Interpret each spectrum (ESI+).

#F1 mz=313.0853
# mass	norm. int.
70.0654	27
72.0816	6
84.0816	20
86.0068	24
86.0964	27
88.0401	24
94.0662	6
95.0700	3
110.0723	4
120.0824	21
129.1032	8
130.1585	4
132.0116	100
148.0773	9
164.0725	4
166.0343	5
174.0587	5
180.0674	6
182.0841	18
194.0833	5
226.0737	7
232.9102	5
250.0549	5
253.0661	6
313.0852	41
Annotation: By mass alone: 129.1032 C6H13N2O+, 94.0662 C6H8N+, 88.0401 C3H6NO2+, 86.0964 C5H12N+, 84.0816 C5H10N+, 72.0816 C4H10N+, 70.0654 C4H8N+. Often a marker: 86.0964 (leucine or isoleucine immonium), 84.0816 (lysine or pipecolate immonium), 70.0654 (proline immonium); isomers are possible. Formula candidates: C13H17N2O5S+ (80% of fragment height). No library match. tR 2.2 min.

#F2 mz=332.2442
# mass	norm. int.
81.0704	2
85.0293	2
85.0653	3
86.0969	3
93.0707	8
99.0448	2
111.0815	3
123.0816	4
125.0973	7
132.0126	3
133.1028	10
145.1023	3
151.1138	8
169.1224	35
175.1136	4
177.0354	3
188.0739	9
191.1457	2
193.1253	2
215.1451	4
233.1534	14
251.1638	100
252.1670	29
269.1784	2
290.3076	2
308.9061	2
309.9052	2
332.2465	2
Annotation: Likely formula C17H30O5 ([M+NH4]+, ion C17H34NO5+). (p = 0.81). tR 2.7 min.
Candidates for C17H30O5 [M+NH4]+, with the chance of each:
  0.10 CCOC(=O)C=C(C)CCC(O)C1(C)CCC(C(C)(C)O)O1
  0.90 none of these
Peak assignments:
  93.0707 C7H9+
  125.0973 C8H13O+
  169.1224 C10H17O2+ (C7H17NO3 lost)
  233.1534 C15H21O2+ (C2H13NO3 lost)
  251.1638 C15H23O3+ (C2H11NO2 lost)
  332.2465 C17H34NO5+ (precursor)

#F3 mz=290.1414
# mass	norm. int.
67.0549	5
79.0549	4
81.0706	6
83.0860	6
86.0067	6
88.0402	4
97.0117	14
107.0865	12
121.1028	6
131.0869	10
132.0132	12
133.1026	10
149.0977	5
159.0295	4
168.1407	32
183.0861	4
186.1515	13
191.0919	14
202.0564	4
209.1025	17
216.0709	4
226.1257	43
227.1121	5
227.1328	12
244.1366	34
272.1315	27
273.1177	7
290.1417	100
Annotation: Likely formula C13H23NO4S ([M+H]+, ion C13H24NO4S+). Class: Carboxylic acids and derivatives. A better scan would help confirm this. (p = 0.86). tR 2.7 min.
Candidates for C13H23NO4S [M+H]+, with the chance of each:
  0.15 O=C(O)CCCCCCCCC1NC(C(=O)O)CS1 (in silico)
  0.85 none of these
Peak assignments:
  67.0549 C5H7+
  79.0549 C6H7+
  81.0706 C6H9+
  83.0860 C6H11+
  86.0067 C3H4NS+
  88.0402 C3H6NO2+
  97.0117 C5H5S+ (C8H19NO4 lost)
  107.0865 C8H11+ (C5H13NO4S lost)
  226.1257 C12H20NOS+ (CH2O2 + H2O lost)
  244.1366 C12H22NO2S+ (CH2O2 lost)
  272.1315 C13H22NO3S+ (H2O lost)
  290.1417 C13H24NO4S+ (precursor)

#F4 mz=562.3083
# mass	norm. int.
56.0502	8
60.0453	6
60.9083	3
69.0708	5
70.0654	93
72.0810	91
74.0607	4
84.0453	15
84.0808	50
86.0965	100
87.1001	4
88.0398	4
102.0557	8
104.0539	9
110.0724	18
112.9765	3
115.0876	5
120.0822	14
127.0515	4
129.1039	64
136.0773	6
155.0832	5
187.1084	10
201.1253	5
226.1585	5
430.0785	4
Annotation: By mass alone: 102.0557 C4H8NO2+, 86.0965 C5H12N+, 84.0808 C5H10N+, 84.0453 C4H6NO+, 72.0810 C4H10N+, 70.0654 C4H8N+, 69.0708 C5H9+, 60.0453 C2H6NO+, 56.0502 C3H6N+. Often a marker: 86.0965 (leucine or isoleucine immonium), 84.0808 (lysine or pipecolate immonium), 70.0654 (proline immonium); isomers are possible. No formula scored well. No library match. tR 2.8 min.

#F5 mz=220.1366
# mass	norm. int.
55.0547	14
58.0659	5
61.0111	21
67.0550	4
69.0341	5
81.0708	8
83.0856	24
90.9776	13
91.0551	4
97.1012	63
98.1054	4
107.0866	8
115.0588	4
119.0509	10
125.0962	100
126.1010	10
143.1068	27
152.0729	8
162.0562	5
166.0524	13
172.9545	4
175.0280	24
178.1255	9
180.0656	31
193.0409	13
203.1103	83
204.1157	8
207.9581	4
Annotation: Tentative composition C10H22NO2S+. (p = 0.65). tR 2.8 min.
Peak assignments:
  55.0547 C4H7+ (C6H15NO2S lost)
  58.0659 C3H8N+ (C7H14O2S lost)
  61.0111 C2H5S+ (C8H17NO2 lost)
  69.0341 C4H5O+ (C6H17NOS lost)
  81.0708 C6H9+ (C4H13NO2S lost)
  83.0856 C6H11+ (C4H11NO2S lost)
  97.1012 C7H13+ (C3H9NO2S lost)
  107.0866 C8H11+ (C2H11NO2S lost)
  125.0962 C8H13O+ (C2H9NOS lost)
  143.1068 C8H15O2+ (C2H7NS lost)
  178.1255 C8H20NOS+ (C2H2O lost)
  203.1103 C10H19O2S+ (NH3 lost)

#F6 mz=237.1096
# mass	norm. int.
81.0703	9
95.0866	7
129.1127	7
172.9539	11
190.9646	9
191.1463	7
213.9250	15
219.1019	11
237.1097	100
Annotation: Tentative composition C11H18NaO4+. This ion alone may not settle the call. tR 3.1 min.

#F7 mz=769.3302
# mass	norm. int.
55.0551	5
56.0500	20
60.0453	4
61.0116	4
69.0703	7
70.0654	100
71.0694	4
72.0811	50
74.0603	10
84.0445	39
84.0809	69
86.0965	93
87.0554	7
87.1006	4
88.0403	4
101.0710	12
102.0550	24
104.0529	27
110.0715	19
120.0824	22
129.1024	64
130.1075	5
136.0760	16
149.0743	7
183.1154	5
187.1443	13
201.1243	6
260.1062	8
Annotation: By mass alone: 102.0550 C4H8NO2+, 101.0710 C4H9N2O+, 87.0554 C3H7N2O+, 86.0965 C5H12N+, 84.0809 C5H10N+, 84.0445 C4H6NO+, 74.0603 C3H8NO+, 72.0811 C4H10N+, 70.0654 C4H8N+, 69.0703 C5H9+, 56.0500 C3H6N+, 55.0551 C4H7+. Often a marker: 86.0965 (leucine or isoleucine immonium), 84.0809 (lysine or pipecolate immonium), 84.0445 (glutamate or glutamine fragment); isomers are possible. No formula scored well. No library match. tR 3.2 min.

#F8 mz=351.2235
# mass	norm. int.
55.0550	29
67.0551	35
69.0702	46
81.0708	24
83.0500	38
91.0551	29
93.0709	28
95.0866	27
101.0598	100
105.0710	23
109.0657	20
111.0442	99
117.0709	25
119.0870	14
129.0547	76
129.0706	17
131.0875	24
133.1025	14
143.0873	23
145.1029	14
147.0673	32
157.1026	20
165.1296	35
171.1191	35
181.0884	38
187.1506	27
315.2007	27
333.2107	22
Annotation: By mass alone: 129.0706 C10H9+, 117.0709 C9H9+, 109.0657 C7H9O+, 105.0710 C8H9+, 95.0866 C7H11+, 93.0709 C7H9+, 91.0551 C7H7+, 83.0500 C5H7O+, 81.0708 C6H9+, 69.0702 C5H9+, 67.0551 C5H7+, 55.0550 C4H7+. Often a marker: 91.0551 (benzyl or tropylium); isomers are possible. Formula candidates: C14H31N4O6+ (82% of fragment height). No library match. tR 3.2 min.

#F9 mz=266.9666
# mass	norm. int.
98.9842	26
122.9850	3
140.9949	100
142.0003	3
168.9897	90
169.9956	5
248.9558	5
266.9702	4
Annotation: [M+H]+ of C3H8O10P2, probably 2,3-Bisphosphoglyceric acid, O=C(O)C(COP(=O)(O)O)OP(=O)(O)O. Class: Organic phosphonic acids and derivatives. (p = 0.77). tR 3.2 min.
Candidates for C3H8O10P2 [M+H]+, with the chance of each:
  0.77 2,3-Bisphosphoglyceric acid, O=C(O)C(COP(=O)(O)O)OP(=O)(O)O
  0.09 1,3-Bisphosphoglyceric acid, O=C(OP(=O)(O)O)C(O)COP(=O)(O)O
  0.03 (1,2-dihydroxy-3-oxo-3-phosphonooxypropyl)phosphonic acid, O=C(OP(=O)(O)O)C(O)C(O)P(=O)(O)O
  0.11 none of these
Peak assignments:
  98.9842 H4O4P+ (C3H5O6P lost)
  140.9949 C2H6O5P+ (CH3O5P lost)
  168.9897 C3H6O6P+ (H3PO4 lost)
  248.9558 C3H7O9P2+ (H2O lost)

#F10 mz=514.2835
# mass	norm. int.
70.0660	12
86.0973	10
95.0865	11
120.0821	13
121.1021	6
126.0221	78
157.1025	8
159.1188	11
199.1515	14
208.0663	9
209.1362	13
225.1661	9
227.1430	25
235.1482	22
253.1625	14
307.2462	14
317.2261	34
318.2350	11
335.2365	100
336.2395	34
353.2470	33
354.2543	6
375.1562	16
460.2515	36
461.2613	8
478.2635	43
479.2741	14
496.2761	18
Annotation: Tentatively 7-oxo-taurodeoxycholate, CC(CCC(=O)NCCS(=O)(=O)O)C1CCC2C3C(=O)CC4CC(O)CCC4(C)C3CC(O)C12C (C26H43NO7S, [M+H]+). Class: Steroids and steroid derivatives. (p = 0.54). tR 3.4 min.
Candidates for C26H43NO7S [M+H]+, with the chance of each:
  0.54 7-oxo-taurodeoxycholate, CC(CCC(=O)NCCS(=O)(=O)O)C1CCC2C3C(=O)CC4CC(O)CCC4(C)C3CC(O)C12C
  0.46 none of these
Peak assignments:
  70.0660 C4H8N+
  86.0973 C5H12N+
  95.0865 C7H11+
  121.1021 C9H13+
  126.0221 C2H8NO3S+
  199.1515 C12H23S+
  209.1362 C13H21S+
  225.1661 C14H25S+
  227.1430 C16H19O+
  235.1482 C18H19+
  253.1625 C15H25OS+
  317.2261 C24H29+ (C2H15NO7S lost)
  318.2350 C24H30+•
  335.2365 C24H31O+ (C2H13NO6S lost)
  353.2470 C24H33O2+ (C2H11NO5S lost)
  460.2515 C26H38NO4S+ (3 H2O lost)
  478.2635 C26H40NO5S+ (2 H2O lost)
  496.2761 C26H42NO6S+ (H2O lost)

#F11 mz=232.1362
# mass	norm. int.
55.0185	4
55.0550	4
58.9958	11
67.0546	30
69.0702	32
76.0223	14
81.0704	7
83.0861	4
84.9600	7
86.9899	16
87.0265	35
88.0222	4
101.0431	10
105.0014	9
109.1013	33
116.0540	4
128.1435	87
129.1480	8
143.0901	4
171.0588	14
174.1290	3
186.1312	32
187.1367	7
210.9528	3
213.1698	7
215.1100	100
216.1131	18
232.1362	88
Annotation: Tentatively 2-heptyl-1,3-thiazolidine-4-carboxylic acid, CCCCCCCC1NC(C(=O)O)CS1 (C11H21NO2S, [M+H]+). Class: Carboxylic acids and derivatives. (p = 0.70). tR 3.4 min.
Candidates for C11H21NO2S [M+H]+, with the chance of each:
  0.70 2-heptyl-1,3-thiazolidine-4-carboxylic acid, CCCCCCCC1NC(C(=O)O)CS1
  0.03 2-heptan-3-yl-1,3-thiazolidine-4-carboxylic acid, CCCCC(CC)C1NC(C(=O)O)CS1
  0.27 none of these
Peak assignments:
  58.9958 C2H3S+ (C9H19NO2 lost)
  67.0546 C5H7+ (C6H15NO2S lost)
  69.0702 C5H9+ (C6H13NO2S lost)
  76.0223 C2H6NS+ (C9H16O2 lost)
  81.0704 C6H9+ (C5H13NO2S lost)
  83.0861 C6H11+ (C5H11NO2S lost)
  86.9899 C3H3OS+ (C8H19NO lost)
  87.0265 C4H7S+ (C7H15NO2 lost)
  88.0222 C3H6NS+ (C8H16O2 lost)
  101.0431 C5H9S+ (C6H13NO2 lost)
  105.0014 C3H5O2S+ (C8H17N lost)
  109.1013 C8H13+ (C3H9NO2S lost)
  116.0540 C5H10NS+ (C6H12O2 lost)
  128.1435 C8H18N+ (C3H4O2S lost)
  143.0901 C8H15S+ (C3H7NO2 lost)
  186.1312 C10H20NS+ (CH2O2 lost)
  215.1100 C11H19O2S+ (NH3 lost)
  232.1362 C11H22NO2S+ (precursor)

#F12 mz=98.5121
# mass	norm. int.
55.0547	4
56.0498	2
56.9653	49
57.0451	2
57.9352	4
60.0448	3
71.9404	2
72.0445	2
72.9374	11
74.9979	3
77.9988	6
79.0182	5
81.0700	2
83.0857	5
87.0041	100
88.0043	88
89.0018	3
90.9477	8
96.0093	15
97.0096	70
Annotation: No formula scored well. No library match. tR 3.7 min.

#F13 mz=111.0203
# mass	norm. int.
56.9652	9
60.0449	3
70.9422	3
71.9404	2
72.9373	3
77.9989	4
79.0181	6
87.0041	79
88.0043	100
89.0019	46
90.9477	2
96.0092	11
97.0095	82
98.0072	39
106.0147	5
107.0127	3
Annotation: By mass alone: 96.0092 C4H2NO2+. No formula scored well. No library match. tR 3.7 min.

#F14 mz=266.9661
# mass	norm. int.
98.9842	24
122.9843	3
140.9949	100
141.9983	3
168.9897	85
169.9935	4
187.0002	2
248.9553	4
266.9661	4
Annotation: [M+H]+ of C3H8O10P2, probably 2,3-Bisphosphoglyceric acid, O=C(O)C(COP(=O)(O)O)OP(=O)(O)O. Class: Organic phosphonic acids and derivatives. (p = 0.77). tR 3.8 min.
Candidates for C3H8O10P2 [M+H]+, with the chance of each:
  0.77 2,3-Bisphosphoglyceric acid, O=C(O)C(COP(=O)(O)O)OP(=O)(O)O
  0.09 1,3-Bisphosphoglyceric acid, O=C(OP(=O)(O)O)C(O)COP(=O)(O)O
  0.03 (1,2-dihydroxy-3-oxo-3-phosphonooxypropyl)phosphonic acid, O=C(OP(=O)(O)O)C(O)C(O)P(=O)(O)O
  0.11 none of these
Peak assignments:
  98.9842 H4O4P+ (C3H5O6P lost)
  140.9949 C2H6O5P+ (CH3O5P lost)
  168.9897 C3H6O6P+ (H3PO4 lost)
  248.9553 C3H7O9P2+ (H2O lost)
  266.9661 C3H9O10P2+ (precursor)

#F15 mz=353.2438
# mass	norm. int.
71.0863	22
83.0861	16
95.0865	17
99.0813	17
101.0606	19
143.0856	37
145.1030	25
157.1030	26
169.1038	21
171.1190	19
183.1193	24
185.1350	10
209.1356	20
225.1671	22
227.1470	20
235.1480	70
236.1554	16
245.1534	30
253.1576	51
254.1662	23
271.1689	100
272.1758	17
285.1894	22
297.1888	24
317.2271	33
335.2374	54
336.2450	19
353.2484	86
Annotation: By mass alone: 143.0856 C11H11+, 101.0606 C5H9O2+, 99.0813 C6H11O+, 95.0865 C7H11+, 83.0861 C6H11+, 71.0863 C5H11+. No formula scored well. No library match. tR 4.0 min.

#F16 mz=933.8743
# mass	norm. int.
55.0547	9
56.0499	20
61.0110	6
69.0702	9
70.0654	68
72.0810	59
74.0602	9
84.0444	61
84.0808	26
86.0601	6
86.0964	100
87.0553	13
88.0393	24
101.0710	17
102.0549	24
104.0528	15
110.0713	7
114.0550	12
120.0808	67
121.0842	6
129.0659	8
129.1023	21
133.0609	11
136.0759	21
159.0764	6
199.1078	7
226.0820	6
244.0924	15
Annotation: By mass alone: 159.0764 C6H11N2O3+, 120.0808 C8H10N+, 114.0550 C5H8NO2+, 102.0549 C4H8NO2+, 101.0710 C4H9N2O+, 88.0393 C3H6NO2+, 87.0553 C3H7N2O+, 86.0964 C5H12N+, 86.0601 C4H8NO+, 84.0808 C5H10N+, 84.0444 C4H6NO+, 74.0602 C3H8NO+, 72.0810 C4H10N+, 70.0654 C4H8N+, 69.0702 C5H9+, 56.0499 C3H6N+, 55.0547 C4H7+. Often a marker: 120.0808 (phenylalanine immonium), 86.0964 (leucine or isoleucine immonium), 84.0808 (lysine or pipecolate immonium); isomers are possible. No formula scored well. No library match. tR 4.1 min.

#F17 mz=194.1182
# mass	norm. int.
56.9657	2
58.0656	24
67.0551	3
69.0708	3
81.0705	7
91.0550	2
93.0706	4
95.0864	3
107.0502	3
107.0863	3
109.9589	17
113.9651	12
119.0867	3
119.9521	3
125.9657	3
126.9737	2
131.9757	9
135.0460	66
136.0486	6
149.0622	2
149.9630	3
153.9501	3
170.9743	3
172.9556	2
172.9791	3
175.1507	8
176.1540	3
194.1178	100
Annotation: Composition C11H16NO2+; not identified further. tR 4.1 min.

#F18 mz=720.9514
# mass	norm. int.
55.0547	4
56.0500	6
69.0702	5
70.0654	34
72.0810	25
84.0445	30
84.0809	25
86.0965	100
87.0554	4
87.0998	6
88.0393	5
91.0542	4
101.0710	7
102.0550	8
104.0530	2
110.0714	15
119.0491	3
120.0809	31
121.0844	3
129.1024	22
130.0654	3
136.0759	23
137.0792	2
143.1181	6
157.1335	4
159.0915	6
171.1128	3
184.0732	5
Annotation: By mass alone: 159.0915 C10H11N2+, 120.0809 C8H10N+, 102.0550 C4H8NO2+, 101.0710 C4H9N2O+, 88.0393 C3H6NO2+, 86.0965 C5H12N+, 84.0809 C5H10N+, 84.0445 C4H6NO+, 72.0810 C4H10N+, 70.0654 C4H8N+, 69.0702 C5H9+, 56.0500 C3H6N+. Often a marker: 120.0809 (phenylalanine immonium), 84.0809 (lysine or pipecolate immonium), 84.0445 (glutamate or glutamine fragment); isomers are possible. No formula scored well. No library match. tR 4.2 min.

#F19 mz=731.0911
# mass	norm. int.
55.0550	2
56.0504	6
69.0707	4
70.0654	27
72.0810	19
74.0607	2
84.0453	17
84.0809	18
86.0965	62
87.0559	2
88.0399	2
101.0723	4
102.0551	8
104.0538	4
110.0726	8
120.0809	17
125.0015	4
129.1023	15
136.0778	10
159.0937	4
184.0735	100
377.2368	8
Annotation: By mass alone: 120.0809 C8H10N+, 102.0551 C4H8NO2+, 86.0965 C5H12N+, 84.0809 C5H10N+, 84.0453 C4H6NO+, 72.0810 C4H10N+, 70.0654 C4H8N+, 56.0504 C3H6N+. Often a marker: 120.0809 (phenylalanine immonium), 84.0809 (lysine or pipecolate immonium), 84.0453 (glutamate or glutamine fragment); isomers are possible. No formula scored well. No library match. tR 4.3 min.

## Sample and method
Organism: Mus musculus
MS platform: Q-Exactive
Preparation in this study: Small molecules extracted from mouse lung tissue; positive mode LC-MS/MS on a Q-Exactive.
Sample metadata: time: 8 weeks; genotype: LDLR knockout; treatment: air control; latitude and longitude as deposited: 32.84 N, 117.26 W; medium: high-fat diet; setting: On counter; material: lung tissue; method: positive mode LC-MS/MS, Q-Exactive
Dataset: Mouse Lung Tissue Extract
Keywords: Mouse, Lung
Repository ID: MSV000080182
